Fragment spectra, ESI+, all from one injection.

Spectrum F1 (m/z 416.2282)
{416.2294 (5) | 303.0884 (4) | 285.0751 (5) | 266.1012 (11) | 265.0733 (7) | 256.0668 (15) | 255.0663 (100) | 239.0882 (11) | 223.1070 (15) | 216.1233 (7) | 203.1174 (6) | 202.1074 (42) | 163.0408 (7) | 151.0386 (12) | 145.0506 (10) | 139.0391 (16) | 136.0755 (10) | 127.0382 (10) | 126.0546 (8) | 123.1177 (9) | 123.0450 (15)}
Composition C20H34NO8+; not identified further. A better scan would help confirm this. Some main peaks are unassigned, so the spectrum may be mixed. Observed at 208 s.

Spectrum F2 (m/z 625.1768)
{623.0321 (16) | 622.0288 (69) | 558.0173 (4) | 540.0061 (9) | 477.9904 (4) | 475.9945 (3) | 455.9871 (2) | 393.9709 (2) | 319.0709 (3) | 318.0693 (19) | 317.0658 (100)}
Composition C28H33O16+; not identified further. A better scan would help confirm this. Observed at 239 s.

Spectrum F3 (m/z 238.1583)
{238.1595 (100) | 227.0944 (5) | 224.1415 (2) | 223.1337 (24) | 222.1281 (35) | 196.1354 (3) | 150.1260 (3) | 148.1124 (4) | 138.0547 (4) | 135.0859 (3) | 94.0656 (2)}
Small ions: 148.1124 C10H14N+, 94.0656 C6H8N+. Observed at 260 s.

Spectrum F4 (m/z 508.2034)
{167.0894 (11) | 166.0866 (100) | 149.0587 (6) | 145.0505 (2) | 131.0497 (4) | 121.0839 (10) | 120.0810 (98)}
Tentative composition C21H34NO13+. This ion alone may not settle the call. Observed at 29 s.
Peak assignments: 166.0866: C9H12NO2+ | 120.0810: C8H10N+

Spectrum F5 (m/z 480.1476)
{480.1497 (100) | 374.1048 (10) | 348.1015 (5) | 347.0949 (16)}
Composition C20H27NNaO11+; not identified further. Observed at 151 s.

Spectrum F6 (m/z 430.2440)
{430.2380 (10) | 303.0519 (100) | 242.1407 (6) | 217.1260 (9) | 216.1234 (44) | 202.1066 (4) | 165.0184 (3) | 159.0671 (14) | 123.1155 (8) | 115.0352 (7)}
Composition C21H36NO8+; not identified further. A better scan would help confirm this. Some main peaks are unassigned, so the spectrum may be mixed. Observed at 236 s.

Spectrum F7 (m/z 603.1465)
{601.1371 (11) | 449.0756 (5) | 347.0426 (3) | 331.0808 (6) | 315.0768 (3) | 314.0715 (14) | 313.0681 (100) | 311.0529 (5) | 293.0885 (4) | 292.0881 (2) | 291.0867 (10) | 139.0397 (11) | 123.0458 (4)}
Composition C30H28NaO12+; not identified further. Observed at 184 s.

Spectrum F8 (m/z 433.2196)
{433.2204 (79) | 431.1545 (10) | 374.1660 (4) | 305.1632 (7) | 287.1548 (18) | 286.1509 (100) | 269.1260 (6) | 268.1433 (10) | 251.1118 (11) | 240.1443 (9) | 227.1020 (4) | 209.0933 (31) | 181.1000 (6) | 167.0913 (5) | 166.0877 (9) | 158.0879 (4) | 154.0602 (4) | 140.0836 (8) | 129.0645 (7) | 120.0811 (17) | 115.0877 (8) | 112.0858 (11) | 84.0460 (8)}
Ion C20H29N6O5+, likely [M+H]+ of C20H28N6O5; structure open. Observed at 175 s.

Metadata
Source given for the study: food metagenome
Mass spectrometer: maXis
Study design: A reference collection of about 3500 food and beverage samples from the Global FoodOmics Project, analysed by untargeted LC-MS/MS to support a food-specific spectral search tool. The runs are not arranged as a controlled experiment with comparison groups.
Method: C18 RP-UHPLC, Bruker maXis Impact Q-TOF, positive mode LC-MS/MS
Extract: ethanol
Material: food and beverage
Study: Global Foodomics dataset 3500
Keywords: food
